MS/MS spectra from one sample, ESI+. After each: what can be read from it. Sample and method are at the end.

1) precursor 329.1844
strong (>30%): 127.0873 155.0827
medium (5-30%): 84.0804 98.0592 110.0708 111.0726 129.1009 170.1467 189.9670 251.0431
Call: Ion C14H25N4O5+, likely [M+H]+ of C14H24N4O5; structure open. A better scan would help confirm this. Confidence 0.84. Eluted at 65 s.
Possible structures for C14H24N4O5 [M+H]+ (probability): CC(C)C(NC(=O)C1CCCN1C(=O)CN)C(=O)NCC(=O)O (in silico) (0.14); none of these (0.86)

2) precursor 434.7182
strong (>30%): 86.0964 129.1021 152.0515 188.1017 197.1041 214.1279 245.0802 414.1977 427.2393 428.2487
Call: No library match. Formula: undetermined. Small ions: 86.0964 C5H12N+. Eluted at 61 s.

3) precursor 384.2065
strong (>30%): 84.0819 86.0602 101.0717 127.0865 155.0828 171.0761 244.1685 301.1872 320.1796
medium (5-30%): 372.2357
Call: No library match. Formula: undetermined. Small ions: 171.0761 C7H11N2O3+, 101.0717 C4H9N2O+, 86.0602 C4H8NO+. Eluted at 65 s.

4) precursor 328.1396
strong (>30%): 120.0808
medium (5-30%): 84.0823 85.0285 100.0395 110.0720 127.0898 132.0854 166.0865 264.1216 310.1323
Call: Ion C15H22NO7+, likely [M+H]+ of C15H21NO7; structure open. Confidence 0.72. Eluted at 71 s.

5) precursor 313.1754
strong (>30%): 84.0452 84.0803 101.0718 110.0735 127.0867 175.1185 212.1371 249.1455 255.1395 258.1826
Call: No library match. Formula: undetermined. Small ions: 127.0867 C6H11N2O+, 101.0718 C4H9N2O+, 84.0803 C5H10N+, 84.0452 C4H6NO+. Eluted at 62 s.

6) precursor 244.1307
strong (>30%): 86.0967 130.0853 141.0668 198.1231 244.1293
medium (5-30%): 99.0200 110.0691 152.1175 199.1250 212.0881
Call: Composition C10H18N3O4+; not identified further. A better scan would help confirm this. Eluted at 71 s.

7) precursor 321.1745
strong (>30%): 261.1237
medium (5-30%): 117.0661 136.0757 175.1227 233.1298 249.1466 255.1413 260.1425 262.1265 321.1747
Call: Ion formula probably C15H22N5O3+. The selected precursor is its M+1 isotope peak. Confidence 0.66. Eluted at 59 s.

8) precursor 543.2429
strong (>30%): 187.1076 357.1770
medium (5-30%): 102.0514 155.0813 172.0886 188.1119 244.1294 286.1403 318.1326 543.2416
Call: Ion C22H35N6O10+, likely [M+H]+ of C22H34N6O10; structure open. Confidence 0.87. Eluted at 64 s.

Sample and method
Organism: Veillonella montpellierensis
Mass spectrometer: maXis
Preparation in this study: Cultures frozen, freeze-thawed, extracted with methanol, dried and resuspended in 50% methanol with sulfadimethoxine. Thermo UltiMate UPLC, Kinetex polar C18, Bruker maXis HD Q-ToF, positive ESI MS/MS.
Extract: methanol
Strain: Veillonella montpellierensis DNF00314
Method: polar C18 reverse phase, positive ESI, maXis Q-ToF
Time: 72 h anaerobic incubation
Medium: fecal culture medium with bile salts
Material: bacterial culture
Project: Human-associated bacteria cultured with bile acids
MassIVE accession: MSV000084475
